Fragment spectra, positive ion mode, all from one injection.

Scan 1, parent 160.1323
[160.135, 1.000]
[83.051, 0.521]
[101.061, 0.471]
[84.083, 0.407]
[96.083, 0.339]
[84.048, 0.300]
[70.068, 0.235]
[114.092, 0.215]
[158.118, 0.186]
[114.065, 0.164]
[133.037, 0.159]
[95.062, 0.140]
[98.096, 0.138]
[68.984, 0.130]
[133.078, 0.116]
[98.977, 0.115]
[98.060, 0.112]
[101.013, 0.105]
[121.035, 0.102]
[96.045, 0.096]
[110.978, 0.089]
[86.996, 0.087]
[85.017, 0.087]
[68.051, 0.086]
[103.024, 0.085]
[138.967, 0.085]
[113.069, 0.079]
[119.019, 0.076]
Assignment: Best ion formula, uncertain: C8H18NO2+. Eluted at 14 s.

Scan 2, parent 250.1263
[232.119, 1.000] (C10H18NO5+ (loss of H2O))
[84.083, 0.579] (C5H10N+)
[214.108, 0.525] (C10H16NO4+ (loss of 2 H2O))
[196.098, 0.507] (C10H14NO3+ (loss of 3 H2O))
[129.005, 0.473]
[143.021, 0.458]
[142.088, 0.391] (C7H12NO2+)
[137.047, 0.391] (C4H9O5+)
[186.114, 0.353] (C9H16NO3+ (loss of CH2O2 + H2O))
[101.062, 0.302] (C5H9O2+)
[168.103, 0.248] (C9H14NO2+ (loss of CH6O4))
[136.076, 0.244] (C8H10NO+)
[100.078, 0.241] (C5H10NO+)
[178.087, 0.232] (C10H12NO2+ (loss of H8O4))
[110.072, 0.225]
[119.022, 0.210]
[154.087, 0.209] (C8H12NO2+ (loss of C2H8O4))
[150.094, 0.204] (C9H12NO+)
[161.031, 0.193]
[112.077, 0.192] (C6H10NO+)
[147.015, 0.187]
[101.011, 0.179]
[97.030, 0.177] (C5H5O2+)
[130.087, 0.155] (C6H12NO2+)
[126.093, 0.147] (C7H12NO+)
[131.004, 0.141]
[83.051, 0.140] (C5H7O+)
[152.072, 0.132] (C8H10NO2+ (loss of C2H10O4))
Assignment: Best ion formula, uncertain: C10H20NO6+. (p = 0.56). Eluted at 14 s.

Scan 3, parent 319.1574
[158.095, 1.000] (C6H12N3O2+)
[116.073, 0.947] (C5H10NO2+)
[175.121, 0.947] (C6H15N4O2+)
[84.083, 0.894] (C5H10N+)
[301.151, 0.736] (C12H21N4O5+ (loss of H2O))
[274.140, 0.684] (C11H20N3O5+ (loss of CH3NO))
[204.100, 0.632] (C7H14N3O4+)
[130.089, 0.582] (C6H12NO2+)
[114.067, 0.552] (C4H8N3O+)
[110.072, 0.529] (C5H8N3+)
[128.073, 0.488] (C6H10NO2+)
[144.068, 0.481] (C6H10NO3+)
[70.067, 0.470] (C4H8N+)
[229.128, 0.447]
[256.130, 0.381] (C11H18N3O4+ (loss of CH5NO2))
[156.077, 0.343] (C6H10N3O2+)
[166.098, 0.332] (C8H12N3O+)
[147.113, 0.307] (C6H15N2O2+)
[302.139, 0.280] (C12H20N3O6+ (loss of NH3))
[86.098, 0.256] (C5H12N+)
[113.074, 0.246] (C5H9N2O+)
[129.102, 0.241] (C6H13N2O+)
[220.109, 0.237] (C11H14N3O2+ (loss of CH9NO4))
[130.050, 0.228]
[238.117, 0.228]
[141.067, 0.220] (C6H9N2O2+)
[84.046, 0.215] (C4H6NO+)
[184.076, 0.214]
Assignment: Best ion formula, uncertain: C12H23N4O6+. (p = 0.65). Eluted at 15 s.

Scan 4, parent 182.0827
[91.056, 1.000] (C7H7+ benzyl/tropylium)
[136.077, 0.497] (C8H10NO+ tyrosine immonium)
[119.051, 0.453] (C8H7O+ (loss of CH5NO2))
[95.052, 0.430] (C6H7O+ (piece *c1ccc(O)cc1))
[123.046, 0.400] (C7H7O2+ (loss of C2H5NO))
[109.078, 0.318]
[96.047, 0.299] (C5H6NO+ (loss of C4H6O2))
[134.073, 0.279]
[136.052, 0.206]
[107.052, 0.194]
[138.063, 0.173]
[97.970, 0.164]
[137.049, 0.133]
[84.083, 0.125] (C5H10N+ (loss of C4H2O3))
[156.976, 0.081]
[139.087, 0.080]
[112.041, 0.079] (C5H6NO2+ (loss of C4H6O))
[135.073, 0.074]
[80.052, 0.070] (C5H6N+)
[121.077, 0.070]
[124.050, 0.067]
[118.068, 0.066] (C8H8N+ (loss of CH2O2 + H2O))
[77.040, 0.066] (C6H5+ phenyl)
[182.082, 0.064] (C9H12NO3+ (precursor))
[129.103, 0.062]
[110.075, 0.059]
[123.090, 0.055]
[118.043, 0.053]
Assignment: [M+H]+ of C9H11NO3, probably Tyrosine, NC(Cc1ccc(O)cc1)C(=O)O. Likely class: Carboxylic acids and derivatives. (p = 0.82). Eluted at 15 s.
Structure candidates for C9H11NO3 [M+H]+, most likely first: Tyrosine, NC(Cc1ccc(O)cc1)C(=O)O, p=0.82; something else, p=0.18

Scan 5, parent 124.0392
[124.041, 1.000] (C6H6NO2+ (precursor))
[80.052, 0.650] (C5H6N+ (loss of CO2))
[78.036, 0.573] (C5H4N+ (loss of CH2O2))
[96.046, 0.194] (C5H6NO+ (loss of CO))
[79.039, 0.050]
[122.094, 0.036]
Assignment: [M+H]+ of C6H5NO2, probably nicotinic acid, O=C(O)c1cccnc1. Likely class: Pyridines and derivatives. (p = 0.89). Eluted at 17 s.
Structure candidates for C6H5NO2 [M+H]+, most likely first: nicotinic acid, O=C(O)c1cccnc1, p=0.89; something else, p=0.11

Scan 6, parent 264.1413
[200.131, 1.000] (C10H18NO3+ (loss of CH2O2 + H2O))
[152.058, 0.364] (C4H10NO5+)
[131.059, 0.273]
[228.124, 0.244] (C11H18NO4+ (loss of 2 H2O))
[128.109, 0.214] (C7H14NO+)
[182.120, 0.211] (C10H16NO2+ (loss of CH6O4))
[86.099, 0.162] (C5H12N+)
[122.074, 0.123]
[84.084, 0.121]
[135.092, 0.120]
[165.104, 0.091]
[87.033, 0.085]
[144.070, 0.079]
[190.073, 0.076] (C7H12NO5+ (loss of C4H10O))
[246.134, 0.068] (C11H20NO5+ (loss of H2O))
[132.065, 0.065] (C5H10NO3+)
[126.058, 0.058] (C6H8NO2+)
[164.112, 0.057]
[98.097, 0.051] (C6H12N+)
[218.140, 0.051] (C10H20NO4+ (loss of CH2O2))
[83.051, 0.050] (C5H7O+)
[201.135, 0.049]
[142.088, 0.049] (C7H12NO2+)
[153.040, 0.048] (C4H9O6+)
[93.071, 0.046] (C7H9+)
[108.045, 0.046] (C6H6NO+)
[123.074, 0.046]
[150.081, 0.042]
Assignment: Best ion formula, uncertain: C11H22NO6+. A better scan would help confirm this. (p = 0.58). Eluted at 23 s.

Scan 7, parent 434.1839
[434.190, 1.000] (C17H32N5O4S2+ (precursor))
[169.099, 0.541] (C8H13N2O2+)
[201.072, 0.394]
[392.179, 0.240] (C15H30N5O3S2+ (loss of C2H2O))
[323.158, 0.233]
[127.088, 0.183] (C6H11N2O+)
[416.181, 0.180] (C17H30N5O3S2+ (loss of H2O))
[257.198, 0.132]
[306.132, 0.131]
[159.061, 0.118] (C6H11N2OS+)
[240.173, 0.111] (C12H22N3O2+)
[272.144, 0.107]
[183.111, 0.082] (C4H15N4O4+)
[235.058, 0.079]
[170.101, 0.077]
[417.163, 0.077] (C17H29N4O4S2+ (loss of NH3))
[289.172, 0.076]
[324.161, 0.075]
[84.082, 0.072] (C5H10N+)
[151.088, 0.072] (C8H11N2O+)
[146.028, 0.068] (C5H8NO2S+)
[304.115, 0.067]
[374.172, 0.067] (C15H28N5O2S2+ (loss of C2H4O2))
[72.082, 0.063] (C4H10N+)
[202.076, 0.063]
[266.096, 0.061]
[347.160, 0.061]
[260.146, 0.054] (C11H22N3O2S+)
Assignment: Ion C17H32N5O4S2+, likely [M+H]+ of C17H31N5O4S2; structure open. A better scan would help confirm this. (p = 0.76). Eluted at 25 s.

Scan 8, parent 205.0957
[118.067, 1.000] (C8H8N+ (loss of C3H5NO2))
[146.062, 0.880] (C9H8NO+ (loss of C2H5NO))
[143.074, 0.483]
[144.082, 0.281] (C10H10N+ (loss of CH3NO2))
[132.082, 0.242] (C9H10N+ (loss of C2H3NO2))
[142.067, 0.209] (C10H8N+ (loss of CH5NO2))
[130.067, 0.187] (C9H8N+ (loss of C2H5NO2))
[188.072, 0.169] (C11H10NO2+ (loss of NH3))
[117.059, 0.166]
[170.061, 0.148] (C11H8NO+ (loss of H2O + NH3))
[115.057, 0.145] (C9H7+ (loss of C2H6N2O2))
[159.094, 0.090] (C10H11N2+ (loss of CH2O2))
[119.069, 0.059]
[91.057, 0.056] (C7H7+)
[84.964, 0.047]
[145.067, 0.044] (C10H9O+ (loss of CH4N2O))
[160.078, 0.040]
[84.082, 0.039]
[147.065, 0.036]
[133.086, 0.030]
[171.074, 0.029]
[146.091, 0.028]
Assignment: Tentatively Tryptophan, NC(Cc1c[nH]c2ccccc12)C(=O)O (C11H12N2O2, [M+H]+). Likely class: Indoles and derivatives. A better scan would help confirm this. (p = 0.62). Eluted at 55 s.
Structure candidates for C11H12N2O2 [M+H]+, most likely first: Tryptophan, NC(Cc1c[nH]c2ccccc12)C(=O)O, p=0.62; something else, p=0.38

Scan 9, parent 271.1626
[271.166, 1.000] (C13H23N2O4+ (precursor))
[136.077, 0.323] (C8H10NO+)
[154.089, 0.233] (C8H12NO2+)
[144.104, 0.085] (C7H14NO2+)
[171.115, 0.080] (C8H15N2O2+)
[101.062, 0.077] (C5H9O2+)
[94.068, 0.055] (C6H8N+)
[91.055, 0.045] (C7H7+)
[108.081, 0.042] (C7H10N+)
[131.001, 0.041]
[152.073, 0.040] (C8H10NO2+)
[84.961, 0.040]
[82.066, 0.038] (C5H8N+)
[192.910, 0.037]
[158.928, 0.036]
[153.103, 0.035] (C8H13N2O+)
[84.083, 0.032] (C5H10N+)
[79.055, 0.030] (C6H7+)
Assignment: Ion C13H23N2O4+, likely [M+H]+ of C13H22N2O4; structure open. A better scan would help confirm this. (p = 0.72). Eluted at 139 s.

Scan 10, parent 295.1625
[295.166, 1.000] (C15H23N2O4+ (precursor))
[195.114, 0.781] (C10H15N2O2+)
[133.077, 0.173] (C8H9N2+)
[101.062, 0.112] (C5H9O2+)
[177.104, 0.089] (C10H13N2O+)
[196.116, 0.061]
[95.063, 0.038] (C5H7N2+)
[121.077, 0.035] (C7H9N2+)
[83.052, 0.031]
[107.063, 0.021]
[84.045, 0.018]
[136.059, 0.016]
[86.100, 0.016]
[235.148, 0.016]
Assignment: Best ion formula, uncertain: C15H23N2O4+. (p = 0.61). Eluted at 140 s.

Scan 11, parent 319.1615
[219.114, 1.000] (C12H15N2O2+)
[220.117, 0.264]
[119.062, 0.251] (C7H7N2+)
[202.018, 0.043]
[145.103, 0.042] (C11H13+)
[110.073, 0.041]
[159.094, 0.040]
[84.081, 0.038]
[70.066, 0.037]
[159.118, 0.037]
[213.161, 0.035]
[103.056, 0.034]
[127.039, 0.033]
[133.104, 0.031]
[142.021, 0.030]
[117.071, 0.030]
[281.187, 0.029]
[151.079, 0.027]
[191.153, 0.027]
[183.118, 0.027]
[228.021, 0.026]
[127.085, 0.026]
[129.103, 0.026]
[230.010, 0.025]
[166.084, 0.025]
[72.083, 0.024]
[246.131, 0.024]
Assignment: Best ion formula, uncertain: C17H23N2O4+. A better scan would help confirm this. (p = 0.68). Eluted at 153 s.

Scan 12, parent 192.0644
[146.062, 1.000] (C9H8NO+ (loss of CH2O2))
[128.051, 0.635] (C9H6N+ (loss of CH2O2 + H2O))
[132.046, 0.175] (C8H6NO+ (piece *C1C(O)=Nc2ccccc21))
[147.065, 0.088]
[129.053, 0.046]
[104.050, 0.041] (C7H6N+ (loss of C3H4O3))
[118.066, 0.035]
Assignment: [M+H]+ of C10H9NO3, probably (2-oxo-2,3-dihydro-1H-indol-3-yl)acetic acid, O=C(O)CC1C(O)=Nc2ccccc21. Likely class: Indoles and derivatives. (p = 0.88). Eluted at 157 s.
Structure candidates for C10H9NO3 [M+H]+, most likely first: (2-oxo-2,3-dihydro-1H-indol-3-yl)acetic acid, O=C(O)CC1C(O)=Nc2ccccc21, p=0.88; something else, p=0.12

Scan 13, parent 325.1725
[325.177, 1.000] (C16H25N2O5+ (precursor))
[225.125, 0.254] (C11H17N2O3+)
[207.114, 0.185] (C11H15N2O2+)
[307.165, 0.065] (C16H23N2O4+ (loss of H2O))
[125.072, 0.043] (C6H9N2O+)
[126.056, 0.041] (C6H8NO2+)
[84.084, 0.040]
[226.128, 0.038]
[101.060, 0.021] (C5H9O2+)
[189.104, 0.020] (C11H13N2O+)
[148.113, 0.016] (C10H14N+)
[289.159, 0.016] (C16H21N2O3+ (loss of 2 H2O))
[112.088, 0.014]
[151.096, 0.014]
[108.082, 0.014] (C7H10N+)
[136.077, 0.014] (C8H10NO+)
[176.081, 0.014]
[208.114, 0.013] (C15H14N+)
[110.071, 0.013]
[273.124, 0.013] (C15H17N2O3+ (loss of CH8O2))
[116.072, 0.012] (C5H10NO2+)
[286.145, 0.012]
[179.085, 0.011] (C9H11N2O2+)
[294.130, 0.011]
[224.068, 0.011]
[123.068, 0.011] (C4H11O4+)
[269.128, 0.011]
Assignment: Best ion formula, uncertain: C16H25N2O5+. A better scan would help confirm this. (p = 0.71). Eluted at 164 s.

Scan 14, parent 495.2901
[495.297, 1.000] (C28H39N4O4+ (precursor))
[466.271, 0.338] (C27H36N3O4+ (loss of CH3N))
[478.274, 0.135] (C28H36N3O4+ (loss of NH3))
[467.275, 0.129]
[421.214, 0.127] (C25H29N2O4+ (loss of C3H10N2))
[155.120, 0.110] (C8H15N2O+)
[225.094, 0.096] (C15H13O2+)
[452.254, 0.092] (C26H34N3O4+ (loss of C2H5N))
[112.114, 0.082] (C7H14N+)
[350.178, 0.050] (C22H24NO3+)
[84.082, 0.044] (C5H10N+)
[422.216, 0.044]
[271.098, 0.043]
[229.204, 0.042] (C11H25N4O+)
[129.140, 0.042] (C7H17N2+)
[479.271, 0.037] (C27H35N4O4+ (loss of CH4))
[213.091, 0.033]
[253.087, 0.032] (C16H13O3+)
[169.137, 0.028] (C9H17N2O+)
[351.179, 0.028] (C26H23O+)
[324.162, 0.027] (C20H22NO3+)
[453.263, 0.027]
[70.067, 0.023] (C4H8N+)
[368.189, 0.023] (C22H26NO4+)
[171.152, 0.022] (C9H19N2O+)
[113.072, 0.021] (C5H9N2O+)
[100.078, 0.019] (C5H10NO+)
[110.072, 0.019] (C5H8N3+)
Assignment: Ion C28H39N4O4+, likely [M+H]+ of C28H38N4O4; structure open. Likely class: Macrolactams. (p = 0.77). Eluted at 170 s.
Structure candidates for C28H38N4O4 [M+H]+, most likely first: O=C1CC2NCCCNCCCCN(CCCN1)C(=O)CCc1ccc(O)c(c1)Oc1ccc2cc1 (in silico), p=0.17; something else, p=0.83

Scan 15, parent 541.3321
[541.338, 1.000] (C30H45N4O5+ (precursor))
[191.072, 0.659] (C11H11O3+)
[377.254, 0.351] (C26H33O2+)
[248.131, 0.116] (C14H18NO3+)
[362.245, 0.094] (C20H32N3O3+)
[192.077, 0.092]
[319.202, 0.074]
[524.313, 0.074] (C30H42N3O5+ (loss of NH3))
[112.114, 0.073] (C7H14N+)
[155.120, 0.064] (C8H15N2O+)
[360.231, 0.062] (C20H30N3O3+)
[151.078, 0.062] (C9H11O2+)
[303.166, 0.059]
[129.139, 0.056] (C7H17N2+)
[378.260, 0.056]
[86.098, 0.052] (C5H12N+)
[277.190, 0.049] (C11H25N4O4+)
[213.126, 0.040] (C10H17N2O3+)
[143.118, 0.037] (C7H15N2O+)
[215.143, 0.037]
[113.071, 0.035] (C5H9N2O+)
[84.082, 0.035] (C5H10N+)
[206.119, 0.035] (C12H16NO2+)
[129.103, 0.034] (C6H13N2O+)
[351.275, 0.034]
[130.088, 0.033] (C6H12NO2+)
[393.293, 0.033]
[187.110, 0.032] (C8H15N2O3+)
Assignment: Ion C30H45N4O5+, likely [M+H]+ of C30H44N4O5; structure open. (p = 0.85). Eluted at 173 s.

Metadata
Source: Mus musculus
MS platform: maXis
This injection: treatment: control virus (no DREADD) with C21; genotype: TH-Cre; material: feces; time: day 9 of C21
